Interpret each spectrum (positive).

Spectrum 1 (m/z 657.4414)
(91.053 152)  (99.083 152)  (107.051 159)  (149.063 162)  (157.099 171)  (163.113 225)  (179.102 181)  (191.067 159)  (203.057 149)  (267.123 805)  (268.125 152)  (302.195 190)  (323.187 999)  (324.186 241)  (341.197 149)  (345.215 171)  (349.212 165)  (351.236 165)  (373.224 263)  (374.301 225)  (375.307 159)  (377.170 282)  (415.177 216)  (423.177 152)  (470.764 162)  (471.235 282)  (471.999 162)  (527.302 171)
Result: Tentatively CC(C)(C)c1cc(CCC(=O)OCC(CO)(CO)COC(=O)CCc2cc(C(C)(C)C)c(O)c(C(C)(C)C)c2)cc(C(C)(C)C)c1O (C39H60O8, [M+H]+). Likely class: Benzene and substituted derivatives. This scan alone may not settle the call. Confidence 0.51. Elutes at 7.9 min.
Structure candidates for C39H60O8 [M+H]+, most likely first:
  0.51 CC(C)(C)c1cc(CCC(=O)OCC(CO)(CO)COC(=O)CCc2cc(C(C)(C)C)c(O)c(C(C)(C)C)c2)cc(C(C)(C)C)c1O
  0.05 CC(C)(C)c1cc(CCC(=O)OCC(C)(COC(=O)CCc2cc(C(C)(C)C)c(O)c(C(C)(C)C)c2)C(O)O)cc(C(C)(C)C)c1O
  0.44 none of these
Assigned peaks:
  91.053 C7H7+
  107.051 C7H7O+
  157.099 C12H13+
  163.113 C11H15O+
  203.057 C8H11O6+
  267.123 C14H19O5+
  323.187 C18H27O5+
  341.197 C18H29O6+
  351.236 C17H35O7+
  373.224 C19H33O7+
  415.177 C23H27O7+
  471.235 C27H35O7+
  527.302 C31H43O7+

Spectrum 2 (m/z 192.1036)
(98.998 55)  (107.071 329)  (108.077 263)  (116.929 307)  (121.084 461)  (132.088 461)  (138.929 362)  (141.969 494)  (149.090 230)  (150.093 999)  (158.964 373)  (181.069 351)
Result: Ion formula probably C11H14NO2+. This scan alone may not settle the call. Much of the strong signal is not assigned to this ion. Elutes at 3.3 min.

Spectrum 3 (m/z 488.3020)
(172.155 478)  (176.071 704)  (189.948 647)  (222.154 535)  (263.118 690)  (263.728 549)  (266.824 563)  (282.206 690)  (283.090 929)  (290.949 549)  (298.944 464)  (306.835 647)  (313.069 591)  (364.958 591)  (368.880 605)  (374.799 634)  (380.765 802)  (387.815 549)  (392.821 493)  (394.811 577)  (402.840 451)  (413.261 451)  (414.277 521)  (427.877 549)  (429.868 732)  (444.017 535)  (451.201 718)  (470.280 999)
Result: Ion formula probably C26H43NNaO6+. Another ion of the same compound would help confirm this. Much of the strong signal is not assigned to this ion. Elutes at 4.5 min.

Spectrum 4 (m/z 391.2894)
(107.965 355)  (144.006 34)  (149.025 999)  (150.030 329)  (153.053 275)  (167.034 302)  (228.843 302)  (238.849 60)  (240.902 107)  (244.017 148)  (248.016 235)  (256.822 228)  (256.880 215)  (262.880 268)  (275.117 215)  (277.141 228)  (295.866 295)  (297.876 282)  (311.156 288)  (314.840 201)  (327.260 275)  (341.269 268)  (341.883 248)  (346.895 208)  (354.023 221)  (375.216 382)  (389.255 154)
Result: Ion formula probably C24H39O4+. This scan alone may not settle the call. Much of the strong signal is not assigned to this ion. Elutes at 1.5 min.

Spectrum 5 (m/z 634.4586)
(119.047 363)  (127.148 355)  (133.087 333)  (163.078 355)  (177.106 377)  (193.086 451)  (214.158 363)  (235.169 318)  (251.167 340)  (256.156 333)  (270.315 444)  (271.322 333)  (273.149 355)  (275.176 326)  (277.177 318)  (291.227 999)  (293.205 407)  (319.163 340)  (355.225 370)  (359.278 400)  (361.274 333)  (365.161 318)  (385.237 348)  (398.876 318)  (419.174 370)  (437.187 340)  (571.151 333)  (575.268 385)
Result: Ion formula probably C33H64NO10+. This scan alone may not settle the call. Much of the strong signal is not assigned to this ion. Elutes at 7.1 min.

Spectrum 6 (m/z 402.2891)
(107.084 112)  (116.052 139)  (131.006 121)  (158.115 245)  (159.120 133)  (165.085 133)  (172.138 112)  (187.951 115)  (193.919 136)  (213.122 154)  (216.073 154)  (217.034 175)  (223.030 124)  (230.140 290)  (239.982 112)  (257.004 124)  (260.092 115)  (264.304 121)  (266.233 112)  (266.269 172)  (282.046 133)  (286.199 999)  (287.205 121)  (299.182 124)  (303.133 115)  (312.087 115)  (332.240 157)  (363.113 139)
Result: Ion formula probably C21H40NO6+. This scan alone may not settle the call. Much of the strong signal is not assigned to this ion. Elutes at 5.9 min.

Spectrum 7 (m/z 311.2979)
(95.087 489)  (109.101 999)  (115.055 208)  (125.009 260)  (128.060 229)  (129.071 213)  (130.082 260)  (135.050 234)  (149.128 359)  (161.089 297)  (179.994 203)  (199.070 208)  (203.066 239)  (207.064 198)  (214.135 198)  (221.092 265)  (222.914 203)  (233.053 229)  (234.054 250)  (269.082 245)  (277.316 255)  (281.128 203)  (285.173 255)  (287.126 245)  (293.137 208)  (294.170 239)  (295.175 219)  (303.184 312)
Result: Ion formula probably C20H39O2+. This scan alone may not settle the call. Much of the strong signal is not assigned to this ion. Elutes at 7.8 min.

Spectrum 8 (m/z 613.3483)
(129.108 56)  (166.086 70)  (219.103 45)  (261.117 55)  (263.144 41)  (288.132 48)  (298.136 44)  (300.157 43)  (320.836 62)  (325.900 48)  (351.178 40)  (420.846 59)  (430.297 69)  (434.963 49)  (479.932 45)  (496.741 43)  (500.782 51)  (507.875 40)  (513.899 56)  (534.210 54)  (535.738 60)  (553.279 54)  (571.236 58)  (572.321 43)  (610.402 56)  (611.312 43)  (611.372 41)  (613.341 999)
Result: Ion formula probably C26H54NaO14+. Another ion of the same compound would help confirm this. Elutes at 4.0 min.

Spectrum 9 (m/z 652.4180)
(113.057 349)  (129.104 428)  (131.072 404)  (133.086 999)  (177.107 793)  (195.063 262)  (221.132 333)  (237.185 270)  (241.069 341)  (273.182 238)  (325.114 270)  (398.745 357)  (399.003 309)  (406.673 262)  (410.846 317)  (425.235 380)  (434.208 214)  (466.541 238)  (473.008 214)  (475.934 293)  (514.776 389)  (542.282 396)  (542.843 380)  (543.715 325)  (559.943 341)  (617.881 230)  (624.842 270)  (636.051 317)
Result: Ion formula probably C28H62NO15+. This scan alone may not settle the call. Much of the strong signal is not assigned to this ion. Elutes at 4.0 min.

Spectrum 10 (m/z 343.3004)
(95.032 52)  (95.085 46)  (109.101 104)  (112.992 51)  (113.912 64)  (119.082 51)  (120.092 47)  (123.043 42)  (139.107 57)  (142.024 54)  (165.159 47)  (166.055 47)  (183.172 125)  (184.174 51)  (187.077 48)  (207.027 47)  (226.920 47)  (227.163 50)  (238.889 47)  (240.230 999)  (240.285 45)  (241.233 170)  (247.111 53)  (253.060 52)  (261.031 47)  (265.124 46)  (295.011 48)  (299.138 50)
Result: Ion formula probably C19H39N2O3+. This scan alone may not settle the call. Confidence 0.85. Elutes at 5.5 min.
Assigned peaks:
  95.085 C7H11+
  109.101 C8H13+
  119.082 C4H11N2O2+
  123.043 C7H7O2+
  227.163 C13H23O3+
  240.230 C15H30NO+

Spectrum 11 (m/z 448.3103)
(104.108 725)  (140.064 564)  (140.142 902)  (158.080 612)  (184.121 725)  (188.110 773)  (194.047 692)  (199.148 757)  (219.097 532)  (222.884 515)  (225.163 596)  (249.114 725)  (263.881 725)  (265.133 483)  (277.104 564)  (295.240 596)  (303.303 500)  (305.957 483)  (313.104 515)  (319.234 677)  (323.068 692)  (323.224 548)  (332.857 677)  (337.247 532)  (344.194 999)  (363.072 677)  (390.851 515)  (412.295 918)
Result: Ion formula probably C26H42NO5+. Another ion of the same compound would help confirm this. Elutes at 4.8 min.

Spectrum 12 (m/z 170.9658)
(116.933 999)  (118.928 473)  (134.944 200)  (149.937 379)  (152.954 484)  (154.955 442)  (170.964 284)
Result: Likely inorganic or metal-containing ion. This scan alone may not settle the call. Confidence 0.70. Elutes at 2.0 min.

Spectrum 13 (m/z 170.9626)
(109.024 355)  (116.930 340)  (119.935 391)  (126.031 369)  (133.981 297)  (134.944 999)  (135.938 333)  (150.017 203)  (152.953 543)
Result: Likely inorganic or metal-containing ion. This scan alone may not settle the call. Confidence 0.77. Elutes at 2.8 min.

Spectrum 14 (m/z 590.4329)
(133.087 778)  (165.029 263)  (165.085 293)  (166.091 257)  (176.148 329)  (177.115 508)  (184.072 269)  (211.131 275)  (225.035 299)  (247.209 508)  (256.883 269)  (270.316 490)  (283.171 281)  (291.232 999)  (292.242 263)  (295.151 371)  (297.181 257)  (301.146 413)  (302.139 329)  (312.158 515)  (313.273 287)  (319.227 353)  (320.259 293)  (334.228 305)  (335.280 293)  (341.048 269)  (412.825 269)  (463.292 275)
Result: Ion formula probably C31H60NO9+. This scan alone may not settle the call. Confidence 0.71. Elutes at 7.1 min.
Assigned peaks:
  211.131 C12H19O3+
  270.316 C18H40N+
  283.171 C19H23O2+
  291.232 C19H31O2+
  302.139 C17H20NO4+
  312.158 C19H22NO3+
  313.273 C19H37O3+
  319.227 C20H31O3+
  320.259 C20H34NO2+
  335.280 C18H39O5+
  463.292 C23H43O9+

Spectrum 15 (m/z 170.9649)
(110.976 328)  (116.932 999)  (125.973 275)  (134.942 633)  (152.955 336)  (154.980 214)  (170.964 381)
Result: Ion formula probably C3H8BrO3+. Elutes at 1.4 min.

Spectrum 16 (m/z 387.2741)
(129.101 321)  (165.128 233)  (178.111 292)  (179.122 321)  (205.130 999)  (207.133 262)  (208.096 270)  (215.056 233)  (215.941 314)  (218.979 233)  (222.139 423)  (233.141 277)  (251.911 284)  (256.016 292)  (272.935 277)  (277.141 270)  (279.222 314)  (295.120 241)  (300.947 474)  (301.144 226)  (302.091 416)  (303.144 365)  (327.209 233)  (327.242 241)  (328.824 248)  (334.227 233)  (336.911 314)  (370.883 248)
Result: Ion formula C20H36N4NaO2+; adduct and structure open. This scan alone may not settle the call. Much of the strong signal is not assigned to this ion. Elutes at 4.0 min.

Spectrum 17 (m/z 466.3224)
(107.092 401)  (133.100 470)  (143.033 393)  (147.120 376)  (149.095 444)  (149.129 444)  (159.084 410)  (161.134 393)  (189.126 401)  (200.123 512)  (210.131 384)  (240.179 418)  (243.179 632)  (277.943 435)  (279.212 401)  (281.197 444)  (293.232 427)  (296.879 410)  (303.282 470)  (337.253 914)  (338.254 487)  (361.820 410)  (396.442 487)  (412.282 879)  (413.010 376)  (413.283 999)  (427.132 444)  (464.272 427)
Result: Ion formula probably C26H44NO6+. This scan alone may not settle the call. Much of the strong signal is not assigned to this ion. Elutes at 4.5 min.

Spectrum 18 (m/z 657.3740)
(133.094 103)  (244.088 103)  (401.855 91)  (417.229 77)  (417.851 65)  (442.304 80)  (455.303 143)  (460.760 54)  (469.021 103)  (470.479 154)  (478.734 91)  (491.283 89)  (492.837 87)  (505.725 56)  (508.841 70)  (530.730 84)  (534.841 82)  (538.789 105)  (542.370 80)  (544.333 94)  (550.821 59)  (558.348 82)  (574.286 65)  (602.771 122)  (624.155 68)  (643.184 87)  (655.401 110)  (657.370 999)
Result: Ion formula probably C28H58NaO15+. Another ion of the same compound would help confirm this. Elutes at 4.0 min.

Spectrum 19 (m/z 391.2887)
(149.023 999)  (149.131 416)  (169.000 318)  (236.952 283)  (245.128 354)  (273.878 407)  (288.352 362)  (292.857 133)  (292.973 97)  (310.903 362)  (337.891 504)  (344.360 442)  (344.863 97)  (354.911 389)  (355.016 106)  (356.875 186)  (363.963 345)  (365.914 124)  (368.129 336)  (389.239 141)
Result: Ion formula probably C24H39O4+. This scan alone may not settle the call. Much of the strong signal is not assigned to this ion. Elutes at 2.6 min.

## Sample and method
Listed for the study as a whole: Acropora, Porites
MS platform: maXis
Setting: Malden island
Method: maXis qTOF positive mode
Transect sample: C
Extract: 70% methanol
Material: coral or algae tissue disc
Project: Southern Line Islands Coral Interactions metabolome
